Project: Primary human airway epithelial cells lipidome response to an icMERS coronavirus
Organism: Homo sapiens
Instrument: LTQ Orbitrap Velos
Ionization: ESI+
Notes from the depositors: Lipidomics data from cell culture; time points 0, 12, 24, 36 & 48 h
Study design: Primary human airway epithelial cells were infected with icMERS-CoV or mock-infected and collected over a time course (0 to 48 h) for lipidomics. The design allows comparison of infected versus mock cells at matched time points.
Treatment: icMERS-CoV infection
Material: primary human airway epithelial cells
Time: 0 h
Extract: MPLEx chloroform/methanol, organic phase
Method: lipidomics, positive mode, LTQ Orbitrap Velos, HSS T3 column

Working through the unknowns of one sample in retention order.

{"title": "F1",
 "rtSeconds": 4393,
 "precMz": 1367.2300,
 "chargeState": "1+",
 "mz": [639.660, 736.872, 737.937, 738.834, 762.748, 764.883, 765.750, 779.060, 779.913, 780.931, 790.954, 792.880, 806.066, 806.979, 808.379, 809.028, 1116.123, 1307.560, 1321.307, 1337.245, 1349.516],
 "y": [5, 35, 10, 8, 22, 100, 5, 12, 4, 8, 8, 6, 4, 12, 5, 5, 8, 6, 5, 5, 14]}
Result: Ion formula probably C94H160NO4+. This ion alone may not settle the call. Some main peaks are unassigned, so the spectrum may be mixed.

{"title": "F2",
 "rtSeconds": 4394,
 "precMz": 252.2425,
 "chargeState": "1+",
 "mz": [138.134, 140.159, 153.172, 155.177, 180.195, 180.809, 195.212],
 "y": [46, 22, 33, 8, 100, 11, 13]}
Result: The ion is C15H30N3+. A better scan would help confirm this. Some main peaks are unassigned, so the spectrum may be mixed.

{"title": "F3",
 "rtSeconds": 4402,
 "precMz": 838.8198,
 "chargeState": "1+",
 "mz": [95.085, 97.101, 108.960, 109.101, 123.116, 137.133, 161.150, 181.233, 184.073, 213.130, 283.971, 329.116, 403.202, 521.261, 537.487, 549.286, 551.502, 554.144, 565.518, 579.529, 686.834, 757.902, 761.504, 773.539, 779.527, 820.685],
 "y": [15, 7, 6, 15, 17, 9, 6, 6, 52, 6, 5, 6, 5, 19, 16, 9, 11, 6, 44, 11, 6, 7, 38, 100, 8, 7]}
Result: Fragments with one fitting formula: 137.133 C10H17+, 123.116 C9H15+, 109.101 C8H13+, 97.101 C7H13+, 95.085 C7H11+. Formula: undetermined. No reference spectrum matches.

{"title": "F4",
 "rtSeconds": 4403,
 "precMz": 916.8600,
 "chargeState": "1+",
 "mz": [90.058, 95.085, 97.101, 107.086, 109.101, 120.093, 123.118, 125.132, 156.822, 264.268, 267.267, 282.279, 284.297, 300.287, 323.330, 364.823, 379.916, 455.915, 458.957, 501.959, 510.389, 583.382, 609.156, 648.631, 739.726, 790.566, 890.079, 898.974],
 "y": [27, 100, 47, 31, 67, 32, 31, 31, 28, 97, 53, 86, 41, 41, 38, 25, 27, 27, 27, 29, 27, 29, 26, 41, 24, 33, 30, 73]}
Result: Fragments with one fitting formula: 125.132 C9H17+, 109.101 C8H13+, 97.101 C7H13+, 95.085 C7H11+. Formula: undetermined. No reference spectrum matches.

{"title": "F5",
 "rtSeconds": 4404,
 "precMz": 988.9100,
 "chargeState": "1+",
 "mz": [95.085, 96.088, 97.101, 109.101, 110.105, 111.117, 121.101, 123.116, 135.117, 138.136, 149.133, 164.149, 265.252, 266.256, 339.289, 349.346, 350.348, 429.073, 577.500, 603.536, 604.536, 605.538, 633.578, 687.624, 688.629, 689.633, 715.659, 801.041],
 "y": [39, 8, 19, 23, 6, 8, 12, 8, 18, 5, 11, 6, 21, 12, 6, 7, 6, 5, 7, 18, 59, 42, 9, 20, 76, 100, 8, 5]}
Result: Ion formula probably C63H120NO6+. What was isolated is the M+2 isotope of that ion.

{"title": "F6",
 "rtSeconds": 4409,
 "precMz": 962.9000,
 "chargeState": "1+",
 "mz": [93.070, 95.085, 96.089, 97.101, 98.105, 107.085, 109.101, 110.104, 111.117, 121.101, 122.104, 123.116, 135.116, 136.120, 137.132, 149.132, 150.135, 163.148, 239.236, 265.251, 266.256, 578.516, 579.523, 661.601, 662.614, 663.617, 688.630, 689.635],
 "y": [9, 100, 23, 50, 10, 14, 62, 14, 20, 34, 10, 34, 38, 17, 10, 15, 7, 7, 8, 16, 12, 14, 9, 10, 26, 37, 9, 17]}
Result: Ion formula probably C61H118NO6+. What was isolated is the M+2 isotope of that ion.

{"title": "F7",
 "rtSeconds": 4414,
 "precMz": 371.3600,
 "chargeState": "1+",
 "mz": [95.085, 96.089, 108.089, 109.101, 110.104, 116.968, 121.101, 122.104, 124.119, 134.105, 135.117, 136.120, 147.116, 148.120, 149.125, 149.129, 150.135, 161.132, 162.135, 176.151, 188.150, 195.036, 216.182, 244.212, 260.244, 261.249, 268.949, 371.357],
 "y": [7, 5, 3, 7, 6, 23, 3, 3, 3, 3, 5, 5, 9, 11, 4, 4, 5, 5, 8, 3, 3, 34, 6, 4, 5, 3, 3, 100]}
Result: Fragments with one fitting formula: 161.132 C12H17+, 147.116 C11H15+, 135.117 C10H15+, 121.101 C9H13+, 109.101 C8H13+, 95.085 C7H11+. Formula: undetermined. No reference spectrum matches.

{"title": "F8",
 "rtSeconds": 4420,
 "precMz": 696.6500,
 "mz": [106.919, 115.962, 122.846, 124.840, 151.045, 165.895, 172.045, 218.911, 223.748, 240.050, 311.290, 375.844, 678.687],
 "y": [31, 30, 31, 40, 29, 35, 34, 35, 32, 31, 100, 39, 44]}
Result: Reads as inorganic or metal-containing ion.

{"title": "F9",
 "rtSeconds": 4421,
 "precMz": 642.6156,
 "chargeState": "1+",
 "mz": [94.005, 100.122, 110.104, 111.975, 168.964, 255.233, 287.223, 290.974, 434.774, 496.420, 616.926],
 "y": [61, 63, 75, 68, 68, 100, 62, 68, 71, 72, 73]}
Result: Ion formula probably C43H80NO2+.

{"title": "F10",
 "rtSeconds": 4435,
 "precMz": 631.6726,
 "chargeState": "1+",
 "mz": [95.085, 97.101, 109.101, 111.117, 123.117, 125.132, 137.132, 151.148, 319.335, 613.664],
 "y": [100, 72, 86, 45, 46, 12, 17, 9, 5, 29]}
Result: Neutral losses: H2O to 613.664. C44H87O+; most likely C44H86O as [M+H]+. No structure assigned.
Ranked candidates for C44H86O [M+H]+: CCCCCCCCC=CCCCCCCCCCCCCC(O)CCCCCCCCCCCC=CCCCCCCCC (in silico) 0.08; CCCCCCCCC=CCCCCCCCCCCCCCC(=O)CCCCCCCCCCCCCCCCCCCC (in silico) 0.03; none of these 0.89

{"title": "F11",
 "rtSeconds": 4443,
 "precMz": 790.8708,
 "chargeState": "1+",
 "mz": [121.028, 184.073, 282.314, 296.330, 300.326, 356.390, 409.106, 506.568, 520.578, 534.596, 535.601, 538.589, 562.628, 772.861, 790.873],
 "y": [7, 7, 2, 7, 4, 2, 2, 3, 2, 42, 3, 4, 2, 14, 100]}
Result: Neutral losses: H2O to 772.861. Tentatively N,N-dioctadecyloctadecan-1-amine oxide, CCCCCCCCCCCCCCCCCC[N+]([O-])(CCCCCCCCCCCCCCCCCC)CCCCCCCCCCCCCCCCCC or a related isomer (C54H111NO, [M+H]+). A better scan would help confirm this.
Ranked candidates for C54H111NO [M+H]+: N,N-dioctadecyloctadecan-1-amine oxide, CCCCCCCCCCCCCCCCCC[N+]([O-])(CCCCCCCCCCCCCCCCCC)CCCCCCCCCCCCCCCCCC 0.55; none of these 0.45

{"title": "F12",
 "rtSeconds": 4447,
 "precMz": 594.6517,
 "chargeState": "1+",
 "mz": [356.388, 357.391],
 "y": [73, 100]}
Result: Ion formula probably C40H84NO+.

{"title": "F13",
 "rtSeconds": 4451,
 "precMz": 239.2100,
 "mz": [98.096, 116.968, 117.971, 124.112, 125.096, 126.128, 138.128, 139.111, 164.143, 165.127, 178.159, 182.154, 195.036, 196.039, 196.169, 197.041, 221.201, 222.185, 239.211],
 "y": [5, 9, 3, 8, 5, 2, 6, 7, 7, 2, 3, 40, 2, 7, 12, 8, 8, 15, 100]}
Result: Neutral losses: NH3 to 222.185, H2O to 221.201. C14H27N2O+; most likely C14H26N2O as [M+H]+. No structure assigned.

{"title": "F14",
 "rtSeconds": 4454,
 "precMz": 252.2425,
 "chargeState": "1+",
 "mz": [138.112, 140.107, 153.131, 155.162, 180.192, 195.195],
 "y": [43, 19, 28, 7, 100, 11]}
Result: The ion is C15H30N3+. A better scan would help confirm this. Some main peaks are unassigned, so the spectrum may be mixed.

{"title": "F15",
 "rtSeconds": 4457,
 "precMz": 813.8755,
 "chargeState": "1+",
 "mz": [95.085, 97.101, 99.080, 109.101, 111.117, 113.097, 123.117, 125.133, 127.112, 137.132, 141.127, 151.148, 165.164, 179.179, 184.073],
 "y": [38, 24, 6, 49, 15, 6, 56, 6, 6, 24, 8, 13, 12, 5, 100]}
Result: Fragments with one fitting formula: 165.164 C12H21+, 151.148 C11H19+, 137.132 C10H17+, 123.117 C9H15+, 111.117 C8H15+, 109.101 C8H13+, 97.101 C7H13+, 95.085 C7H11+. Formula: undetermined. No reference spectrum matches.
